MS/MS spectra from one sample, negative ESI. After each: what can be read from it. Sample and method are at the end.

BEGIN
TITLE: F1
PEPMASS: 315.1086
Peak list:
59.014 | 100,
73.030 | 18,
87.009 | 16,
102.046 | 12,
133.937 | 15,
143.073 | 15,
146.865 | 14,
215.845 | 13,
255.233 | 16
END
Best ion formula, uncertain: C14H19O8-. Another ion of the same compound would help confirm this. Confidence 0.54. The spectrum may be mixed. It comes off at 407 s. Energy setting: 30.
Peak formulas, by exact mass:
59.014: C2H3O2-
73.030: C3H5O2-
87.009: C3H3O3-

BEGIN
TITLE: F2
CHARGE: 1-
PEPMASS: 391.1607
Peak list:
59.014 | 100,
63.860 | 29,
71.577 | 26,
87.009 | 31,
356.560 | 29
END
Best ion formula, uncertain: C17H27O10-. Confidence 0.75. The spectrum may be mixed. It comes off at 420 s. Energy setting: 30.
Peak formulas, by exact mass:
59.014: C2H3O2-
87.009: C3H3O3-

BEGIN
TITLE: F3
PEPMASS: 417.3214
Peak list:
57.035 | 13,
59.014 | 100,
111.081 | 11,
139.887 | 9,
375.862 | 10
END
Best ion formula, uncertain: C23H45O6-. Confidence 0.87. The spectrum may be mixed. It comes off at 406 s. Energy setting: 30.
Peak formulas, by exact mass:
57.035: C3H5O-
59.014: C2H3O2-
111.081: C7H11O-

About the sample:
Species: Caenorhabditis elegans
Acquired on: Thermo Orbitrap ID-X Tribrid
Method: negative mode lipidomics, C18
Genotype: osm-8(dr170) mutant
Material: whole worms (day 1 adults)
Medium: NGM plates with OP50, 51 mM NaCl
Time: day 1 adult
Sample metadata: sample source: C.Elegans tissue
Data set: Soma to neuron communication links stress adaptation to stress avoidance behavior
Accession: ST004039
